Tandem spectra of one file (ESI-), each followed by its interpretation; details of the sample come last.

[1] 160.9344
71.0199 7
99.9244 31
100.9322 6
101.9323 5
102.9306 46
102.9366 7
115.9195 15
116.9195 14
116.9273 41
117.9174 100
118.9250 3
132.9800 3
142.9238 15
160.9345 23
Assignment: Likely inorganic or metal-containing ion. The spectrum may be mixed. Retention 1.5 min. CE 21.5.

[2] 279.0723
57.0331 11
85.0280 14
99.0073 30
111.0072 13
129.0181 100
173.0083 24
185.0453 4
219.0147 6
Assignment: Composition C10H15O9-; not identified further. Retention 1.6 min. CE 21.5.

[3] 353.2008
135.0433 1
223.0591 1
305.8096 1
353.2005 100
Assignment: Ion formula probably C16H33O6S-. Another ion of the same compound would help confirm this. Retention 1.6 min. CE 21.5.

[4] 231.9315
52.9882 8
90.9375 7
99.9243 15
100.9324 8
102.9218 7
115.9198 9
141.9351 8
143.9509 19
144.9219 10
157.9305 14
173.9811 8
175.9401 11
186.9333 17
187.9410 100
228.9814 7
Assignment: Likely inorganic or metal-containing ion. Retention 1.6 min. CE 21.5.

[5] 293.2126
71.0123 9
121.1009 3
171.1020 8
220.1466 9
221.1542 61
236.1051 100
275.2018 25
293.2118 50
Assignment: Ion C18H29O3-, likely [M-H]- of C18H30O3; structure open. The spectrum may be mixed. Retention 1.6 min. CE 21.5.

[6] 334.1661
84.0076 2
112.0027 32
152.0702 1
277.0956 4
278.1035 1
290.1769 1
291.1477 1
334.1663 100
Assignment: Ion formula probably C18H24NO5-. Retention 1.6 min. CE 21.5.

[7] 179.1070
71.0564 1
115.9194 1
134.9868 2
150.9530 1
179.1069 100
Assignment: Likely inorganic or metal-containing ion. This scan alone may not settle the call. Retention 1.6 min. CE 21.5.

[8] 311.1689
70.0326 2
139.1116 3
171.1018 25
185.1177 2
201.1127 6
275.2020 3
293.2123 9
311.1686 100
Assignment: Ion C17H27O3S-, likely [M-H]- of C17H28O3S; structure open. This scan alone may not settle the call. The spectrum may be mixed. Retention 1.5 min. CE 21.5.
Fragment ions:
- 311.1686 C17H27O3S- (precursor)
- 185.1177 C10H17O3-
- 171.1018 C9H15O3-

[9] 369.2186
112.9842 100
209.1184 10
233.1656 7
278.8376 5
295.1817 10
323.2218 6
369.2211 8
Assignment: Ion formula probably C22H29N2O3-. This scan alone may not settle the call. Much of the strong signal is not assigned to this ion. Retention 1.6 min. CE 21.5.

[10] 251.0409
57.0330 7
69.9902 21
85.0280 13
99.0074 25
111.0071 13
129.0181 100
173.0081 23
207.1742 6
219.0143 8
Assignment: Composition C8H11O9-; not identified further. Retention 1.6 min. CE 21.5.

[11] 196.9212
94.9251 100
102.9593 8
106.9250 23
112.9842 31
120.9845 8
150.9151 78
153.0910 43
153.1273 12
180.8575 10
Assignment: Likely inorganic or metal-containing ion. Retention 1.6 min. CE 21.5.

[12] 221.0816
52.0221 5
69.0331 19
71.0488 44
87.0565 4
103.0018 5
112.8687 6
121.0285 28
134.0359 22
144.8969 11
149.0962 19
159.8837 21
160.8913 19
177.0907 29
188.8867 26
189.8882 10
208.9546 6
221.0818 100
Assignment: Tentatively Monobutyl phthalate, CCCCOC(=O)c1ccccc1C(=O)O (C12H14O4, [M-H]-). Retention 1.6 min. CE 21.5.

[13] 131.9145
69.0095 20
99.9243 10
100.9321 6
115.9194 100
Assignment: Likely inorganic or metal-containing ion. This scan alone may not settle the call. Retention 1.6 min. CE 21.5.

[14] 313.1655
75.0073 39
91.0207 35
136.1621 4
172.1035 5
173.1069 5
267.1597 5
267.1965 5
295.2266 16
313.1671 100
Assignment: Ion formula probably C16H25O6-. The spectrum may be mixed. Retention 1.6 min. CE 21.5.

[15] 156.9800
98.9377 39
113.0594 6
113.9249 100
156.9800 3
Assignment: Likely inorganic or metal-containing ion. Retention 1.6 min. CE 21.5.

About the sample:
Organism: Solanum lycopersicum
MS platform: Thermo Q Exactive Plus Orbitrap
Method: C30 reversed phase, negative mode
Strain: Moneymaker
Material: roots
Treatment: hypoxia (48 h waterlogging)
Extract: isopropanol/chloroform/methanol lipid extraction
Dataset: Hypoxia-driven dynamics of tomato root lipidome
